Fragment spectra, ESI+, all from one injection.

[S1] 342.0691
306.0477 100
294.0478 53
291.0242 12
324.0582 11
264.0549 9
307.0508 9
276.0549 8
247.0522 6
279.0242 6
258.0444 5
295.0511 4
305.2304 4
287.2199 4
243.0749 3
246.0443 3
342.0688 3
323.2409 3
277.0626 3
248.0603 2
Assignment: Mass differences fit H2O to 324.0582, 2 H2O to 306.0477. tR 126 s.

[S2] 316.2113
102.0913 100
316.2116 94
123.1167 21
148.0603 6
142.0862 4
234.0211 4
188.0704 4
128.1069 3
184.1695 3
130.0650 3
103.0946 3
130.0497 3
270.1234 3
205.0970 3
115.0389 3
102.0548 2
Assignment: Assigned ions: 123.1167 C9H15+, 102.0913 C5H12NO+. Ion formula probably C16H30NO5+. Confidence 0.84. tR 106 s.
Ranked candidates for C16H29NO5 [M+H]+: CC1(C)CC(OC(=O)CCCC(=O)O)CC(C)(C)N1CCO (in silico): 0.12; none of these: 0.88

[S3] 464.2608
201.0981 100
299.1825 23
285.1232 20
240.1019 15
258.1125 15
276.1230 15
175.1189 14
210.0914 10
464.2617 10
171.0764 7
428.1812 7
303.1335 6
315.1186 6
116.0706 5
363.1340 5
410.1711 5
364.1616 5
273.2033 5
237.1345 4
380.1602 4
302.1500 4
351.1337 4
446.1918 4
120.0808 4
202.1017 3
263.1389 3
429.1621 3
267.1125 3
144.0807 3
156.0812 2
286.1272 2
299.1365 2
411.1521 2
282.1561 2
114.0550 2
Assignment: Small ions: 171.0764 C7H11N2O3+, 116.0706 C5H10NO2+. tR 139 s.

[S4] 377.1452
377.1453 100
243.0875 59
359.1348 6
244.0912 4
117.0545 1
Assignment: Likely Riboflavin, Cc1cc2nc3c(=O)[nH]c(=O)nc-3n(CC(O)C(O)C(O)CO)c2cc1C (C17H20N4O6, [M+H]+). Confidence 0.90. tR 136 s.
Ranked candidates for C17H20N4O6 [M+H]+: Riboflavin, Cc1cc2nc3c(=O)[nH]c(=O)nc-3n(CC(O)C(O)C(O)CO)c2cc1C: 0.90; none of these: 0.10

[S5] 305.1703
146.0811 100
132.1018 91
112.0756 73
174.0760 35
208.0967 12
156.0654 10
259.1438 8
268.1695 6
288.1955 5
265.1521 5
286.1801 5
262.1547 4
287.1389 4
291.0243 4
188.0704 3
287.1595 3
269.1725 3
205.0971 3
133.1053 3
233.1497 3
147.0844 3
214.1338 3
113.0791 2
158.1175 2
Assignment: Assigned ions: 208.0967 C11H14NO3+, 174.0760 C7H12NO4+, 156.0654 C7H10NO3+, 146.0811 C6H12NO3+, 132.1018 C6H14NO2+, 112.0756 C6H10NO+. C13H25N2O6+; most likely C13H24N2O6 as [M+H]+. No structure assigned. Likely class: Carboxylic acids and derivatives. Confidence 0.80. tR 124 s.

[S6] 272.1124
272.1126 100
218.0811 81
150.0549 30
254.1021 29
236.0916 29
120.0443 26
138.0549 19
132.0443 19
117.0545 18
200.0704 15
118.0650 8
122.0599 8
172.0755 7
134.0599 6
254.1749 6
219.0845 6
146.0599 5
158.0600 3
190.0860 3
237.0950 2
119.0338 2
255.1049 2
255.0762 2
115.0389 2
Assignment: Fragment formulas: 218.0811 C12H12NO3+, 150.0549 C8H8NO2+. Tentatively O=C(O)c1ccccc1NCC(O)C(O)C(O)CO (C12H17NO6, [M+H]+). Confidence 0.69. tR 118 s.
Ranked candidates for C12H17NO6 [M+H]+: O=C(O)c1ccccc1NCC(O)C(O)C(O)CO: 0.69; none of these: 0.31

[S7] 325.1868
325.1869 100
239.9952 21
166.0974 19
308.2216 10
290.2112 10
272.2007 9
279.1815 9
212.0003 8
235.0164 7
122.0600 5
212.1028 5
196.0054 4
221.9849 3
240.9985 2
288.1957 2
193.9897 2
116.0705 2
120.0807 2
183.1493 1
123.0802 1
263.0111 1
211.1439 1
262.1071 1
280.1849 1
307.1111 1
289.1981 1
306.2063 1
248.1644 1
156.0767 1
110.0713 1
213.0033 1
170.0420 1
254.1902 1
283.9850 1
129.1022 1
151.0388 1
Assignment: The ion is C15H25N4O4+. This scan alone may not settle the call. tR 107 s.

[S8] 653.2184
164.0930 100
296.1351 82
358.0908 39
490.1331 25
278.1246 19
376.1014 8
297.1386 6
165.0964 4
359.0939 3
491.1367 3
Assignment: [M+H]+ of C24H33N10O10P; a weak lead is CN(C)c1ncnc2c1ncn2C1OC(COP(=O)(O)OCC2OC(n3cnc4c(N(C)C)ncnc43)C(O)C2O)C(O)C1O or something close to it. Likely class: Purine nucleotides. Confidence 0.50. tR 121 s.
Ranked candidates for C24H33N10O10P [M+H]+: CN(C)c1ncnc2c1ncn2C1OC(COP(=O)(O)OCC2OC(n3cnc4c(N(C)C)ncnc43)C(O)C2O)C(O)C1O: 0.35; CN(C)c1ncnc2c1ncn2C1OC(COP(=O)(O)OC2C(CO)OC(n3cnc4c(N(C)C)ncnc43)C2O)C(O)C1O (in silico): 0.05; CN(C)c1ncnc2c1ncn2C1OC(COP(=O)(O)OC2C(O)C(CO)OC2n2cnc3c(N(C)C)ncnc32)C(O)C1O (in silico): 0.05; none of these: 0.55

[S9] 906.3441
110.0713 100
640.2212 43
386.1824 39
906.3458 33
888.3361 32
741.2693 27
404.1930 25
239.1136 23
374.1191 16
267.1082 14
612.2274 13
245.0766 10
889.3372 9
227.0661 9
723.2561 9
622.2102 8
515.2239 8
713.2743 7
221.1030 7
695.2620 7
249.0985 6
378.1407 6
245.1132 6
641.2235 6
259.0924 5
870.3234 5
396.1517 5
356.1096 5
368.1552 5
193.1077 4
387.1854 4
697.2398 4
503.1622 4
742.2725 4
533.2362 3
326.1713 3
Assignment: Assigned ions: 888.3361 C38H50N9O16+, 245.0766 C9H13N2O6+, 227.0661 C9H11N2O5+, 110.0713 C5H8N3+. C38H52N9O17+; most likely C38H51N9O17 as [M+H]+. No structure assigned. Confidence 0.82. tR 133 s.

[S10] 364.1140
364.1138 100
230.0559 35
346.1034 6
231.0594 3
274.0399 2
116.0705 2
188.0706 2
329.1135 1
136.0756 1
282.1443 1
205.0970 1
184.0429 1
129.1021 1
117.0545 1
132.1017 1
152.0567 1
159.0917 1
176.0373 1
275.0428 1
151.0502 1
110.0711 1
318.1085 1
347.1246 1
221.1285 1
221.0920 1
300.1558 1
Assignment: Fragments: 346.1034 C16H16N3O6+, 230.0559 C11H8N3O3+, 188.0706 C11H10NO2+, 116.0705 C5H10NO2+. Likely 7,8-Didemethyl-8-hydroxy-5-deazariboflavin, O=c1nc2n(CC(O)C(O)C(O)CO)c3cc(O)ccc3cc-2c(=O)[nH]1 (C16H17N3O7, [M+H]+). Confidence 0.77. tR 109 s.
Ranked candidates for C16H17N3O7 [M+H]+: 7,8-Didemethyl-8-hydroxy-5-deazariboflavin, O=c1nc2n(CC(O)C(O)C(O)CO)c3cc(O)ccc3cc-2c(=O)[nH]1: 0.77; none of these: 0.23

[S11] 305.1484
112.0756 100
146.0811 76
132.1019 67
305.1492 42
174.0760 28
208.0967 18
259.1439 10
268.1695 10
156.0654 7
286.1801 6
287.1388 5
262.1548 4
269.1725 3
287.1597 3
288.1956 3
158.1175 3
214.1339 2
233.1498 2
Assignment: Ion formula probably C16H21N2O4+. May be an in-source fragment. Confidence 0.88. tR 123 s.

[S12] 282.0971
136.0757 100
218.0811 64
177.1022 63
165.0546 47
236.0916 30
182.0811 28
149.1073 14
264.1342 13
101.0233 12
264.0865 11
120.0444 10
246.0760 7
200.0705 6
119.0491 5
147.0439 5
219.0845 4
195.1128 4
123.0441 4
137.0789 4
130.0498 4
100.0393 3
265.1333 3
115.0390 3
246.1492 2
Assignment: Fragment formulas: 236.0916 C12H14NO4+, 218.0811 C12H12NO3+, 165.0546 C9H9O3+, 136.0757 C8H10NO+. Likely O=C(O)CCC(=O)NC(Cc1ccc(O)cc1)C(=O)O (C13H15NO6, [M+H]+). Confidence 0.72. tR 90 s.
Ranked candidates for C13H15NO6 [M+H]+: O=C(O)CCC(=O)NC(Cc1ccc(O)cc1)C(=O)O: 0.72; none of these: 0.28

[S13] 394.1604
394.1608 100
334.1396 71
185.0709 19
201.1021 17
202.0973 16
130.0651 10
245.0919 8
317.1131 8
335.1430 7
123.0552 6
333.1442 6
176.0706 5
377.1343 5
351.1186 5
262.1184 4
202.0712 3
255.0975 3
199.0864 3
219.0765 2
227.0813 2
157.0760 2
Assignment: Peaks explained: 334.1396 C16H20N3O5+, 245.0919 C13H13N2O3+, 202.0973 C11H12N3O+, 201.1021 C12H13N2O+, 185.0709 C11H9N2O+, 130.0651 C9H8N+. C18H24N3O7+; most likely C18H23N3O7 as [M+H]+. No structure assigned. Confidence 0.86. tR 94 s.

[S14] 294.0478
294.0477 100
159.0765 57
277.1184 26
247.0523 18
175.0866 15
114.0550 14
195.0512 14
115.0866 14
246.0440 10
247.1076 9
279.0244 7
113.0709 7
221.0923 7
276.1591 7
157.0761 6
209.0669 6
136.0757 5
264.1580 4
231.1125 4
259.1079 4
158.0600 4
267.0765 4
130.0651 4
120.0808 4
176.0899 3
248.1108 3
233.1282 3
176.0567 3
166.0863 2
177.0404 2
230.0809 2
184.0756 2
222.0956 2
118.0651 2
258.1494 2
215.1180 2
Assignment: Mass differences fit CH4S to 246.0440. Small ions: 159.0765 C6H11N2O3+, 130.0651 C9H8N+, 115.0866 C5H11N2O+, 114.0550 C5H8NO2+, 113.0709 C5H9N2O+. tR 126 s.

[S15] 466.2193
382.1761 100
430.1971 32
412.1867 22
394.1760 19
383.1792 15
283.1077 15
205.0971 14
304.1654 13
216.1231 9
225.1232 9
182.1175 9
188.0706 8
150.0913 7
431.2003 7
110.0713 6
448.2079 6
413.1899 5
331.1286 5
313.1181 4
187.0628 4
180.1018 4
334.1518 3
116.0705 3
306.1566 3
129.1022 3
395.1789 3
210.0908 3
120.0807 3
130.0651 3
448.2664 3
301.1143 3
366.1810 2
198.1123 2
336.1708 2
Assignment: Main product ions: 430.1971 C22H28N3O6+, 412.1867 C22H26N3O5+, 394.1760 C22H24N3O4+, 382.1761 C21H24N3O4+, 304.1654 C16H22N3O3+, 205.0971 C11H13N2O2+. C22H32N3O8+; most likely C22H31N3O8 as [M+H]+. No structure assigned. Confidence 0.80. tR 122 s.

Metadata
Source: Streptomyces sp.
Acquired on: Q Exactive
Study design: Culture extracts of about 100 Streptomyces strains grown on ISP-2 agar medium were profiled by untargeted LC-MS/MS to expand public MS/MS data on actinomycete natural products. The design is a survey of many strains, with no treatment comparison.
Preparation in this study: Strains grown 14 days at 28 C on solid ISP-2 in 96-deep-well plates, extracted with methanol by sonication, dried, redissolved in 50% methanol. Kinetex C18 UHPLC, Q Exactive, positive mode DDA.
Sample metadata: medium: ISP-2 agar; material: culture extract; time: 14 days; extract: methanol; method: C18 reversed phase, positive mode DDA, Q Exactive
Dataset: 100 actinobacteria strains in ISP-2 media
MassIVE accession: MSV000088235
